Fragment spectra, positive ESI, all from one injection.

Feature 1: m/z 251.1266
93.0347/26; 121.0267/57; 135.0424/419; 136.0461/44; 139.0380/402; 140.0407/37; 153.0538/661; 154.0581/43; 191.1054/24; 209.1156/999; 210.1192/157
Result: Ion C14H19O4+, likely [M+H]+ of C14H18O4; structure open. RT 324 s.
Peak formulas, by exact mass: 209.1156 C12H17O3+ | 153.0538 C8H9O3+ | 139.0380 C7H7O3+ | 135.0424 C8H7O2+ | 121.0267 C7H5O2+

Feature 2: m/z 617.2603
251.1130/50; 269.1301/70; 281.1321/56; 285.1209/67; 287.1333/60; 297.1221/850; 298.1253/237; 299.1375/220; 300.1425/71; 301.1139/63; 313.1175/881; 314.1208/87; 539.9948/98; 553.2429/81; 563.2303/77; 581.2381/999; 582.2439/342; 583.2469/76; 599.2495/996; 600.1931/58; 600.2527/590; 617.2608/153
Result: Ion formula probably C33H37N4O8+. This scan alone may not settle the call. RT 313 s.
Peak formulas, by exact mass: 617.2608 C33H37N4O8+ precursor | 600.2527 C33H36N4O7+• | 599.2495 C33H35N4O7+ | 581.2381 C33H33N4O6+ | 553.2429 C32H33N4O5+ | 313.1175 C17H17N2O4+ | 299.1375 C17H19N2O3+ | 297.1221 C17H17N2O3+ | 287.1333 C11H19N4O5+ | 285.1209 C16H17N2O3+ | 269.1301 C21H17+ | 251.1130 C11H15N4O3+

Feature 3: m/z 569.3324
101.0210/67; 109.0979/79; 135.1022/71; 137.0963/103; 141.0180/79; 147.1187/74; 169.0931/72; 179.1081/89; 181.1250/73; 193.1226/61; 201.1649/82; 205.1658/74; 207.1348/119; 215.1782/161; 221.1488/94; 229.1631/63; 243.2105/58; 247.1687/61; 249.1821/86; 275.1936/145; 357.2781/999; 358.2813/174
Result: Likely CC(CCC(=O)O)C1CCC2C3C(O)CC4CC(OC5OC(C(=O)O)C(O)C(O)C5O)CCC4(C)C3CCC12C or a close isomer (C30H48O10, [M+H]+). Likely class: Steroids and steroid derivatives. RT 313 s.
Peak formulas, by exact mass: 357.2781 C24H37O2+ | 249.1821 C16H25O2+ | 247.1687 C16H23O2+ | 243.2105 C18H27+ | 215.1782 C16H23+ | 141.0180 C6H5O4+
Candidates for C30H48O10 [M+H]+, with the chance of each: 7% hyodeoxycholate 6-O-(beta-glucuronate), CC(CCC(=O)O)C1CCC2C3CC(OC4OC(C(=O)O)C(O)C(O)C4O)C4CC(O)CCC4(C)C3CCC12C | 4% CC(CCC(=O)O)C1CCC2C3C(O)CC4CC(OC5OC(C(=O)O)C(O)C(O)C5O)CCC4(C)C3CCC12C | 89% none of these

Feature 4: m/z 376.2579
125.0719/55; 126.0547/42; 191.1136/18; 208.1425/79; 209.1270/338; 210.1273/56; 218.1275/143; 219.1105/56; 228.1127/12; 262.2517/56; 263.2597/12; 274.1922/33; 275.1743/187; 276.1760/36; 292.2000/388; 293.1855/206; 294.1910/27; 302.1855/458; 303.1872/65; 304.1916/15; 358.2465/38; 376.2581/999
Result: [M+H]+ of C21H33N3O3, probably CC(C)(C)C(=O)Nc1cc(NC(=O)C(C)(C)C)cc(NC(=O)C(C)(C)C)c1. Likely class: Benzene and substituted derivatives. RT 329 s.
Peak formulas, by exact mass: 376.2581 C21H34N3O3+ precursor | 358.2465 C21H32N3O2+ | 302.1855 C17H24N3O2+ | 293.1855 C16H25N2O3+ | 292.2000 C16H26N3O2+ (piece *Nc1cc(NC(=O)C(C)(C)C)cc(NC(=O)C(C)(C)C)c1) | 275.1743 C16H23N2O2+ (piece *c1cc(NC(=O)C(C)(C)C)cc(NC(=O)C(C)(C)C)c1) | 262.2517 C18H32N+ | 219.1105 C12H15N2O2+ | 218.1275 C12H16N3O+ | 209.1270 C11H17N2O2+ | 208.1425 C11H18N3O+ | 126.0547 C6H8NO2+
Candidates for C21H33N3O3 [M+H]+, with the chance of each: 70% CC(C)(C)C(=O)Nc1cc(NC(=O)C(C)(C)C)cc(NC(=O)C(C)(C)C)c1 | 30% none of these

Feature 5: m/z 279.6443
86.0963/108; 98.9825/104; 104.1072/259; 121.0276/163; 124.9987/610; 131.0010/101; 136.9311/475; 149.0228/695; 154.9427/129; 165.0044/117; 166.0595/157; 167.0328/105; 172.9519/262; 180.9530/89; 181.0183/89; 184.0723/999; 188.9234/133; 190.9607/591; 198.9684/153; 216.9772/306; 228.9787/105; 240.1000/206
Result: No annotation. RT 373 s.

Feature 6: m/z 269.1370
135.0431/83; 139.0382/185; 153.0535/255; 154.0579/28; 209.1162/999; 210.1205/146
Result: [M+H]+ of C14H20O5; best candidate, uncertain: CCCCCc1oc(CCC(=O)O)c(C(=O)O)c1C. RT 325 s.
Peak formulas, by exact mass: 209.1162 C12H17O3+ | 153.0535 C8H9O3+ | 139.0382 C7H7O3+ | 135.0431 C8H7O2+
Candidates for C14H20O5 [M+H]+, with the chance of each: 62% CCCCCc1oc(CCC(=O)O)c(C(=O)O)c1C | 38% none of these

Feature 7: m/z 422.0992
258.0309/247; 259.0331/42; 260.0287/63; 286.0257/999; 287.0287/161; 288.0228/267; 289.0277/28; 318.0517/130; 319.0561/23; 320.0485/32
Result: [M+H]+ of C20H20ClNO7, probably O-Des[2-aminoethyl]-O-carboxymethyl dehydroamlodipine, CCOC(=O)c1c(COCC(=O)O)nc(C)c(C(=O)OC)c1-c1ccccc1Cl. Likely class: Benzene and substituted derivatives. RT 301 s.
Peak formulas, by exact mass: 318.0517 C16H13ClNO4+ | 286.0257 C15H9ClNO3+ | 258.0309 C14H9ClNO2+
Candidates for C20H20ClNO7 [M+H]+, with the chance of each: 88% O-Des[2-aminoethyl]-O-carboxymethyl dehydroamlodipine, CCOC(=O)c1c(COCC(=O)O)nc(C)c(C(=O)OC)c1-c1ccccc1Cl | 12% none of these

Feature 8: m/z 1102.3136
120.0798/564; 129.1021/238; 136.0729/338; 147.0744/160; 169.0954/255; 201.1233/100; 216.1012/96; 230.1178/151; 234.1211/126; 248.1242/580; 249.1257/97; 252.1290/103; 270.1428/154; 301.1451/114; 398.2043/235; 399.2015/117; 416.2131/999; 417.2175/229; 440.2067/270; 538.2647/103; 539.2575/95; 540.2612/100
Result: Fragments with one fitting formula: 129.1021 C6H13N2O+, 120.0798 C8H10N+. RT 341 s.

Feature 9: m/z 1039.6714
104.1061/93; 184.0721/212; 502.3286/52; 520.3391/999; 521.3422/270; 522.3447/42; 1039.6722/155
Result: Ion formula probably C52H101N2O14P2+. Much of the strong signal is not assigned to this ion. RT 380 s.

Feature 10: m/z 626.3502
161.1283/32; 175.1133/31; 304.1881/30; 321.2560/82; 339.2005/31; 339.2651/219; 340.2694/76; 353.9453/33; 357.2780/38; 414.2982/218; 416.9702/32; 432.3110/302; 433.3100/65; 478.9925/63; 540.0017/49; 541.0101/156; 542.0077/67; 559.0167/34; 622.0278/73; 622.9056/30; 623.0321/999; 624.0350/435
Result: The ion is C32H52NO11+. This scan alone may not settle the call. Much of the strong signal is not assigned to this ion. RT 291 s.

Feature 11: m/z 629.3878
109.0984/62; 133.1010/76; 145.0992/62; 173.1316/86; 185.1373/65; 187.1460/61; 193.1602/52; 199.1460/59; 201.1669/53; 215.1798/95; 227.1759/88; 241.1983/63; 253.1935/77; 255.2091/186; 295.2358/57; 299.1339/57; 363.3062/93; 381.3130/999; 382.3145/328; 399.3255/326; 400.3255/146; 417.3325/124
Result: Ion C33H57O11+, likely [M+H]+ of C33H56O11; structure open. RT 295 s.

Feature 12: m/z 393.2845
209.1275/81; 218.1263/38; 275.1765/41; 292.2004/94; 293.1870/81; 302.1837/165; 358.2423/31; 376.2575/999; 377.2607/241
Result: [M+NH4]+ of C21H33N3O3; best candidate, uncertain: CC(C)(C)C(=O)Nc1cc(NC(=O)C(C)(C)C)cc(NC(=O)C(C)(C)C)c1. Likely class: Benzene and substituted derivatives. RT 329 s.
Peak formulas, by exact mass: 376.2575 C21H34N3O3+ | 292.2004 C16H26N3O2+ | 209.1275 C11H17N2O2+
Candidates for C21H33N3O3 [M+NH4]+, with the chance of each: 67% CC(C)(C)C(=O)Nc1cc(NC(=O)C(C)(C)C)cc(NC(=O)C(C)(C)C)c1 | 5% N-[3,5-bis(2-methylbutanoylamino)phenyl]-2-methylbutanamide, CCC(C)C(=O)Nc1cc(NC(=O)C(C)CC)cc(NC(=O)C(C)CC)c1 | 28% none of these

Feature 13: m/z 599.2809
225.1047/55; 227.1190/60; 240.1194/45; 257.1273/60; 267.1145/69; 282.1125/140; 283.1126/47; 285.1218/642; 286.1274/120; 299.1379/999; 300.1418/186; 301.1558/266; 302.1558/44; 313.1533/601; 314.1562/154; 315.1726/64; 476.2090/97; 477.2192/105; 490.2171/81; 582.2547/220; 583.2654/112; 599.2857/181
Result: [M+H]+ of C34H38N4O6; a weak lead is C=CC1=C(C)C(=Cc2[nH]c(Cc3[nH]c(C=C4NC(=O)C(C)=C4C=C)c(C)c3CCC(=O)O)c(CCC(=O)OC)c2C)NC1=O or something close to it. Likely class: Tetrapyrroles and derivatives. RT 305 s.
Peak formulas, by exact mass: 599.2857 C34H39N4O6+ precursor | 583.2654 C34H37N3O6+• | 582.2547 C34H36N3O6+ | 490.2171 C29H32NO6+ | 315.1726 C23H23O+ | 313.1533 C18H21N2O3+ | 301.1558 C22H21O+ | 299.1379 C17H19N2O3+ | 285.1218 C16H17N2O3+ | 282.1125 C20H14N2+• | 267.1145 C21H15+ | 257.1273 C15H17N2O2+
Candidates for C34H38N4O6 [M+H]+, with the chance of each: 10% C=CC1=C(C)C(=Cc2[nH]c(Cc3[nH]c(C=C4NC(=O)C(C)=C4C=C)c(C)c3CCC(=O)O)c(CCC(=O)OC)c2C)NC1=O | 4% C=CC1=C(C)C(=O)NC1=Cc1[nH]c(Cc2[nH]c(C=C3NC(=O)C(C)=C3C=C)c(C)c2CCC(=O)OC)c(CCC(=O)O)c1C | 86% none of these

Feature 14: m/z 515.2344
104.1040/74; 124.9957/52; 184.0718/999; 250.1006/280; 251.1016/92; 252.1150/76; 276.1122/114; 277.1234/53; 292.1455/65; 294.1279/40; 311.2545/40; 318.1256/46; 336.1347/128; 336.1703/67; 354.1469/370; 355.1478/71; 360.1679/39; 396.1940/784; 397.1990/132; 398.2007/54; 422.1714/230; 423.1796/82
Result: Not annotated. RT 360 s.

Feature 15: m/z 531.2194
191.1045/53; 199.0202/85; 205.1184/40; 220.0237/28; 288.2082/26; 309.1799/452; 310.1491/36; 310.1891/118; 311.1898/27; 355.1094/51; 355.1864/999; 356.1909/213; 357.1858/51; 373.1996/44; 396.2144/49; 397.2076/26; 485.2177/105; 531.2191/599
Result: Ion C26H36NaO10+, likely [M+Na]+ of C26H36O10; structure open. RT 326 s.
Peak formulas, by exact mass: 531.2191 C26H36NaO10+ precursor | 373.1996 C22H29O5+ | 357.1858 C16H30NaO7+ | 355.1864 C20H28NaO4+ | 309.1799 C19H26NaO2+ | 205.1184 C11H18NaO2+ | 199.0202 C6H8NaO6+ | 191.1045 C12H15O2+

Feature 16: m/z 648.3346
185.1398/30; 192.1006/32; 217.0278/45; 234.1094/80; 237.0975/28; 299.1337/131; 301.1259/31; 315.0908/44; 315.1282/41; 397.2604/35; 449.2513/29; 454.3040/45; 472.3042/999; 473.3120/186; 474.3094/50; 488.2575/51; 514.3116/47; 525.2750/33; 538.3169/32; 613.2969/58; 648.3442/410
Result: Ion C32H51NNaO11+, likely [M+Na]+ of C32H51NO11; structure open. Likely class: Steroids and steroid derivatives. This scan alone may not settle the call. RT 291 s.
Peak formulas, by exact mass: 488.2575 C25H39NNaO7+ | 473.3120 C28H43NO5+• | 472.3042 C28H42NO5+ | 315.1282 C11H23O10+ | 315.0908 C10H19O11+ | 234.1094 C11H17NNaO3+
Candidates for C32H51NO11 [M+Na]+, with the chance of each: 11% Glycochenodeoxycholic acid 3-glucuronide, CC(CCC(=O)NCC(=O)O)C1CCC2C3C(O)CC4CC(OC5OC(C(=O)O)C(O)C(O)C5O)CCC4(C)C3CCC12C | 8% CC(CCC(=O)NCC(=O)O)C1CCC2C3CCC4CC(OC5OC(C(=O)O)C(O)C(O)C5O)CCC4(C)C3CC(O)C12C (in silico) | 81% none of these

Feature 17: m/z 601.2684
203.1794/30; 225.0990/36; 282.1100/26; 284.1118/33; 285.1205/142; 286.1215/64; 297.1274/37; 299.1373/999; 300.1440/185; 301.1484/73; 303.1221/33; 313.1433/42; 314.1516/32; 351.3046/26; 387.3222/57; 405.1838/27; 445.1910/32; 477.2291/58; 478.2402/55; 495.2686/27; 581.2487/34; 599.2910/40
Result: Candidate ion formulas, none certain: C26H41N4O12+ (score 0.12, explains 89%). RT 308 s.

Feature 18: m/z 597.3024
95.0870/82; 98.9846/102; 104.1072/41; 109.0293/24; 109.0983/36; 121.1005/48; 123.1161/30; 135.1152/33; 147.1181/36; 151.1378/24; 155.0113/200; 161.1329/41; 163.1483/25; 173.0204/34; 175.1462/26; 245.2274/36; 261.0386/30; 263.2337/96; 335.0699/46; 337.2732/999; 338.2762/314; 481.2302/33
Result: A weak lead: LPI 18:2, C27H49O12P, [M+H]+. RT 364 s.
Peak formulas, by exact mass: 337.2732 C21H37O3+ | 335.0699 C9H20O11P+ | 121.1005 C9H13+

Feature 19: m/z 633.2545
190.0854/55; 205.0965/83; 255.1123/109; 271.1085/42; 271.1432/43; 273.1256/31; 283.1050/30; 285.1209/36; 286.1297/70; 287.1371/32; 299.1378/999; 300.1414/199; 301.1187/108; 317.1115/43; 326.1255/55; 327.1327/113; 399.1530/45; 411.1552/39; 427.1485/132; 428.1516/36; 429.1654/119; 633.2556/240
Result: Ion formula probably C33H37N4O9+. RT 314 s.
Peak formulas, by exact mass: 633.2556 C33H37N4O9+ precursor | 427.1485 C22H23N2O7+ | 399.1530 C21H23N2O6+ | 327.1327 C18H19N2O4+ | 326.1255 C21H16N3O+ | 317.1115 C16H17N2O5+ | 301.1187 C19H15N3O+• | 299.1378 C17H19N2O3+ | 271.1432 C16H19N2O2+ | 255.1123 C15H15N2O2+ | 205.0965 C11H13N2O2+ | 190.0854 C11H12NO2+

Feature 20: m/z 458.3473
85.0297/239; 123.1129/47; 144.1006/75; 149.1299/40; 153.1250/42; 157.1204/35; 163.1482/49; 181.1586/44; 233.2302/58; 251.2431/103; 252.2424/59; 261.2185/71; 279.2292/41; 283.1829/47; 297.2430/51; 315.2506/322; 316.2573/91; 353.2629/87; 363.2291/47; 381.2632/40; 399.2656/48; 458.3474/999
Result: Ion formula probably C25H48NO6+. RT 340 s.

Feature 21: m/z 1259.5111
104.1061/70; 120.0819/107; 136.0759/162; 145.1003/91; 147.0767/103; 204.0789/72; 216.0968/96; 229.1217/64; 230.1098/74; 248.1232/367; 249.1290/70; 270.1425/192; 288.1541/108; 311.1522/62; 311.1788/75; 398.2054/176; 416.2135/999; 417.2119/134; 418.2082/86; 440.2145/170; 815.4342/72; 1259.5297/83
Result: Fragments with one fitting formula: 145.1003 C11H13+, 104.1061 C5H14NO+. RT 356 s.

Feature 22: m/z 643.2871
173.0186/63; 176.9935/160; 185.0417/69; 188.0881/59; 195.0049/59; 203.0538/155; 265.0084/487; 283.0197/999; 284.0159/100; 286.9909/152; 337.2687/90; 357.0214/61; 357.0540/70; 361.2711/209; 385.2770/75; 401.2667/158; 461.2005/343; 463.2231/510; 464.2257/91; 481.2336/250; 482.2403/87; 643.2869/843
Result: Mass differences fit C6H10O5 to 481.2336, C6H12O6 to 463.2231. RT 365 s.

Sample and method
Species: Homo sapiens
MS platform: maXis
Study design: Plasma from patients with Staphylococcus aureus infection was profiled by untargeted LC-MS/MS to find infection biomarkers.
This injection: material: plasma
Title: S aureus infection biomarkers
MassIVE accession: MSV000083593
